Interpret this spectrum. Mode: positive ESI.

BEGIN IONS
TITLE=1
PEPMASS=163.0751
105.033 12 C7H5O+
106.025 5
106.041 2
163.074 100 precursor
END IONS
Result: Best ion formula, uncertain: C10H11O2+. (p = 0.82). RT = 404 s.
Ranked candidates for C10H10O2 [M+H]+: Allyl benzoate, C=CCOC(=O)c1ccccc1 (0.31); Benzoylacetone, CC(=O)CC(=O)c1ccccc1 (0.15); other (0.54)

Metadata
Organism or sample type: Homo sapiens
Acquired on: maXis
Extract: 80% methanol
Method: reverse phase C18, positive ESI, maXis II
Treatment: decomposition of donor body outdoors
Clinical group: deceased
Material: skin swab
Project: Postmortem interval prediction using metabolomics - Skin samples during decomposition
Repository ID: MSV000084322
